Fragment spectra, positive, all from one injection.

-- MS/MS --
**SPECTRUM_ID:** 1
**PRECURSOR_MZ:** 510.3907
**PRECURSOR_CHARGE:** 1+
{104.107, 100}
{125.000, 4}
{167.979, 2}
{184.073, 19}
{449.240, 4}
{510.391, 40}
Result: Probably LPC O-18:0, C26H56NO6P, as [M+H]+. Eluted at 26.2 min.
Peaks: 104.107: C5H14NO+; 184.073: C5H15NO4P+; 510.391: C26H57NO6P+ (precursor)

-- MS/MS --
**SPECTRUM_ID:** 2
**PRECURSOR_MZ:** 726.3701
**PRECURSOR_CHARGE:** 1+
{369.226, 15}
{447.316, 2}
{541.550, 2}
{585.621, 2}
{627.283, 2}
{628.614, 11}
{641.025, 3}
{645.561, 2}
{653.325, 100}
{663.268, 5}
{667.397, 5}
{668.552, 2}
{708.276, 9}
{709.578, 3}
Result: Candidate ion formulas, none certain: C33H60NO14S+ (score 0.28, explains 46%). Eluted at 26.3 min.

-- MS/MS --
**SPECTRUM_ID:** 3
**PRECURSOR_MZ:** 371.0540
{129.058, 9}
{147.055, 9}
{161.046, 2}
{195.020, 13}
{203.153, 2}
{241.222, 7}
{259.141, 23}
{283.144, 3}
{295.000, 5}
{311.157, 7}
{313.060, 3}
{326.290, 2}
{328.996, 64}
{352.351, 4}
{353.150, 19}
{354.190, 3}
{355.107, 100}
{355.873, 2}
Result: Reads as metal adduct ion. This scan alone may not settle the call. Eluted at 26.4 min.

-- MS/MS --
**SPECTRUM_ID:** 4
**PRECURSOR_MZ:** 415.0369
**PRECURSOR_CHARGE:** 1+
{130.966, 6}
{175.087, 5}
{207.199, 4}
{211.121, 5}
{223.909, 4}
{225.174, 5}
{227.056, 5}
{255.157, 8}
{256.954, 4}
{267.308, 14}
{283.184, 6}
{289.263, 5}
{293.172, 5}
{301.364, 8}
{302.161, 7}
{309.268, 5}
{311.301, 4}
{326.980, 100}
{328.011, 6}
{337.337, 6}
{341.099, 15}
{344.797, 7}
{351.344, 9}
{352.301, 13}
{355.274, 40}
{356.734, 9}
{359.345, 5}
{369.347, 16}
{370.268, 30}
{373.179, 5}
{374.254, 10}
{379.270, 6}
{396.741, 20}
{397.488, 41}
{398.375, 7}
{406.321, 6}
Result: Reads as inorganic or metal-containing ion. This scan alone may not settle the call. Eluted at 26.6 min.

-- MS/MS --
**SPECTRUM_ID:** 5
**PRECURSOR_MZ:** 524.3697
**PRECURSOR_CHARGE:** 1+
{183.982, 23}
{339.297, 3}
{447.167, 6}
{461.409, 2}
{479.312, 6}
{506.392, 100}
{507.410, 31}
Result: Tentative composition C26H55NO7P+. Much of the strong signal is not assigned to this ion. Eluted at 26.8 min.

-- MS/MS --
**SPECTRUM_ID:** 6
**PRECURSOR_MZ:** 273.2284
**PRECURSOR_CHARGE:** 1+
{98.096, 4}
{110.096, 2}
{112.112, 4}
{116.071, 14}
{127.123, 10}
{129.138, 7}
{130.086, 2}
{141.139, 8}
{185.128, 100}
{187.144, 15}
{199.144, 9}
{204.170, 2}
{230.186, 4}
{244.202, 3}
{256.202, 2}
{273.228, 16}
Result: C13H29N4O2+; most likely C13H28N4O2 as [M+H]+. No structure assigned. Eluted at 27.0 min.
Peaks: 98.096: C6H12N+ loss of C7H17N3O2; 116.071: C5H10NO2+ loss of C8H19N3; 127.123: C7H15N2+ loss of C6H14N2O2; 129.138: C7H17N2+ loss of C6H12N2O2; 141.139: C8H17N2+ loss of C5H12N2O2; 185.128: C9H17N2O2+ loss of C4H12N2; 187.144: C9H19N2O2+ loss of C4H10N2; 199.144: C10H19N2O2+ loss of C3H10N2; 230.186: C11H24N3O2+ loss of C2H5N; 273.228: C13H29N4O2+ (precursor)

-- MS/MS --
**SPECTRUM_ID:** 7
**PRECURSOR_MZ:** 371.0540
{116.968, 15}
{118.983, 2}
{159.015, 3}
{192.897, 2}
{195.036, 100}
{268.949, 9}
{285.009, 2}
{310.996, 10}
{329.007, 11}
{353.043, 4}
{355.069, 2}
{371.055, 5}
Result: Reads as metal adduct ion. Eluted at 27.4 min.

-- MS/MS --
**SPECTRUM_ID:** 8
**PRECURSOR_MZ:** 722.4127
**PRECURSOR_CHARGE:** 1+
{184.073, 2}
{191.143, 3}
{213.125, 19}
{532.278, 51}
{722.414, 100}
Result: C42H57N3NaO6+; most likely C42H57N3O6 as [M+Na]+. No structure assigned. Eluted at 27.7 min.
Ranked candidates for C42H57N3O6 [M+Na]+: Antioxidant TH-1790, Cc1cc(C(C)(C)C)c(O)c(C)c1Cn1c(=O)n(Cc2c(C)cc(C(C)(C)C)c(O)c2C)c(=O)n(Cc2c(C)cc(C(C)(C)C)c(O)c2C)c1=O, p=0.30; CCc1cc(Cn2c(=O)n(Cc3cc(CC)c(O)c(C(C)(C)C)c3)c(=O)n(Cc3cc(CC)c(O)c(C(C)(C)C)c3)c2=O)cc(C(C)(C)C)c1O, p=0.04; CC(C)c1cc(Cn2c(=O)n(Cc3cc(C(C)C)c(O)c(C(C)C)c3)c(=O)n(Cc3cc(C(C)C)c(O)c(C(C)C)c3)c2=O)cc(C(C)C)c1O, p=0.04; other, p=0.62
Peaks: 191.143: C13H19O+; 213.125: C13H18NaO+; 532.278: C29H39N3NaO5+ loss of C13H18O; 722.414: C42H57N3NaO6+ (precursor)

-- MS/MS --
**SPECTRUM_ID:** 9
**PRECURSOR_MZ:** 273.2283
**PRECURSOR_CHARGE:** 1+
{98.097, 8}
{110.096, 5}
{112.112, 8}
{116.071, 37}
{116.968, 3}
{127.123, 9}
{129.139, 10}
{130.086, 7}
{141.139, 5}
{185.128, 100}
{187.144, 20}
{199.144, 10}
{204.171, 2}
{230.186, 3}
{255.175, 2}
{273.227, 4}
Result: C13H29N4O2+; most likely C13H28N4O2 as [M+H]+. No structure assigned. Eluted at 28.0 min.
Peaks: 98.097: C6H12N+ loss of C7H17N3O2; 110.096: C7H12N+ loss of C6H17N3O2; 112.112: C7H14N+ loss of C6H15N3O2; 116.071: C5H10NO2+ loss of C8H19N3; 127.123: C7H15N2+ loss of C6H14N2O2; 129.139: C7H17N2+ loss of C6H12N2O2; 130.086: C6H12NO2+ loss of C7H17N3; 141.139: C8H17N2+ loss of C5H12N2O2; 185.128: C9H17N2O2+ loss of C4H12N2; 187.144: C9H19N2O2+ loss of C4H10N2; 199.144: C10H19N2O2+ loss of C3H10N2; 273.227: C13H29N4O2+ (precursor)

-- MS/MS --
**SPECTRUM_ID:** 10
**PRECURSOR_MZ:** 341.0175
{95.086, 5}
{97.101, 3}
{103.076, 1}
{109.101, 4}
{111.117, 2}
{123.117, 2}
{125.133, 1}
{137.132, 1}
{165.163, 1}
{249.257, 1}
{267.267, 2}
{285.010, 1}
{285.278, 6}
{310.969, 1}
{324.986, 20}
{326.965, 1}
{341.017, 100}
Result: Candidate ion formulas, none certain: C10H15O9P2+ (score 0.37, explains 59%). Small ions: 137.132 C10H17+, 123.117 C9H15+, 111.117 C8H15+, 109.101 C8H13+, 97.101 C7H13+, 95.086 C7H11+. Eluted at 28.3 min.

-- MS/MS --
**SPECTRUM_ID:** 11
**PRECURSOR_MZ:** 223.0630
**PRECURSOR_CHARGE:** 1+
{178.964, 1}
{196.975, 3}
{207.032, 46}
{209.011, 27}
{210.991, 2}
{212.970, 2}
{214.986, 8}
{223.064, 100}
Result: Reads as siloxane background ion. Eluted at 28.5 min.

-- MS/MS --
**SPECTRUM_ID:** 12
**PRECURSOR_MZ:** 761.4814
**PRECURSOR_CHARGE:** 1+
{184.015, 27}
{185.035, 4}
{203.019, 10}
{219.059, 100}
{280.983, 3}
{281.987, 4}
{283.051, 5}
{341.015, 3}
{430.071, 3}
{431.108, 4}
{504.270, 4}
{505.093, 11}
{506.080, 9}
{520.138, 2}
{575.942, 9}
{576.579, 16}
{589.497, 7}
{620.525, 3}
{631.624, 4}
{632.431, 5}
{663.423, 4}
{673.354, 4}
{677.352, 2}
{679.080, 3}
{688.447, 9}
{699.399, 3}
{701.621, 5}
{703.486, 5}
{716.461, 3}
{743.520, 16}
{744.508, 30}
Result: Tentative composition C43H69O11+. Much of the strong signal is not assigned to this ion. Eluted at 28.9 min.

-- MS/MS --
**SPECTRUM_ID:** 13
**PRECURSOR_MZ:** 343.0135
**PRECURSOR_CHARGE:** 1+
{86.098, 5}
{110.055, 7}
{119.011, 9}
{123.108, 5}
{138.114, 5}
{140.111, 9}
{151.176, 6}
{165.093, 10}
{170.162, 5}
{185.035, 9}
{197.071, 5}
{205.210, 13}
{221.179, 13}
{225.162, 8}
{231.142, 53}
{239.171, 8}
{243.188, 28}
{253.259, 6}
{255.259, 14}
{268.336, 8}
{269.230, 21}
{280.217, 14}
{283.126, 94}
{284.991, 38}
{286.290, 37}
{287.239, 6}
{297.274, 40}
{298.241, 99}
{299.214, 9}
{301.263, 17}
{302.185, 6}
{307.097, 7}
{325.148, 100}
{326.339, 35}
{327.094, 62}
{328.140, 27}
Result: Reads as inorganic or metal-containing ion. This scan alone may not settle the call. Eluted at 29.0 min.

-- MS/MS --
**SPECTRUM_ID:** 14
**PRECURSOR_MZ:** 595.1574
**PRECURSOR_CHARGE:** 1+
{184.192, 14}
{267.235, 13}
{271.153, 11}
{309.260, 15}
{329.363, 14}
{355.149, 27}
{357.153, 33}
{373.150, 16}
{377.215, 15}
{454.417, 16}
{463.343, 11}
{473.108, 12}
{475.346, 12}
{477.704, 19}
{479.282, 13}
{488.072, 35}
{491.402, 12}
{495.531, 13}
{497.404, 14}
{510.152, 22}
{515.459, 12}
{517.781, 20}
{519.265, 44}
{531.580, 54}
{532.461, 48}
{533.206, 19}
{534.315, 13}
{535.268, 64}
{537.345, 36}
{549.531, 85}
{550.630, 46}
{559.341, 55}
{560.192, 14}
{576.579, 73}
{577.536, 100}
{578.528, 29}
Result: Unknown. Eluted at 29.1 min.

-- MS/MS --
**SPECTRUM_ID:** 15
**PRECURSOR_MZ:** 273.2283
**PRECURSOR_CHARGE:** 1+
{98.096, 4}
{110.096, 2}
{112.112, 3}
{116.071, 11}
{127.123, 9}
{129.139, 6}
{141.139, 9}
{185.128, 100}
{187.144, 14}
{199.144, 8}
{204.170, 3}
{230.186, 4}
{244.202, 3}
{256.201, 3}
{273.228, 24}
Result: C13H29N4O2+; most likely C13H28N4O2 as [M+H]+. No structure assigned. Eluted at 29.6 min.
Peaks: 116.071: C5H10NO2+ loss of C8H19N3; 127.123: C7H15N2+ loss of C6H14N2O2; 129.139: C7H17N2+ loss of C6H12N2O2; 141.139: C8H17N2+ loss of C5H12N2O2; 185.128: C9H17N2O2+ loss of C4H12N2; 187.144: C9H19N2O2+ loss of C4H10N2; 199.144: C10H19N2O2+ loss of C3H10N2; 273.228: C13H29N4O2+ (precursor)

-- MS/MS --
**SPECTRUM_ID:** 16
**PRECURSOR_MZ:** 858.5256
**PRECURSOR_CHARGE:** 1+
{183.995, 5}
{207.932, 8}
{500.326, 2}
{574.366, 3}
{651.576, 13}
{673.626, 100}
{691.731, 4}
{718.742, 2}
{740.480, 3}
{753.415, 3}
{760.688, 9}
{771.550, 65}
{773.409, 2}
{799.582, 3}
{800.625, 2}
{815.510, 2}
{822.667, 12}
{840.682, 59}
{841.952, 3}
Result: The ion is C46H78NNaO10P+. This scan alone may not settle the call. Much of the strong signal is not assigned to this ion. Eluted at 29.7 min.

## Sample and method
Sample origin: Mus musculus
Instrument: LTQ Orbitrap Velos Pro
Study design: Lipidomics of mouse lung after infection with wild-type or mutant H7N9 influenza virus, compared with mock inoculation. Lungs were collected at 1, 2, 4 and 7 days after infection with about 5 biological replicates per group.
This injection: material: lung; method: lipidomics LC-MS/MS positive mode, LTQ Orbitrap Velos Pro; time: 7 days
Title: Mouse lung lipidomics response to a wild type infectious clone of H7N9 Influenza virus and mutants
Tags: omics, lipidomics, H7N9
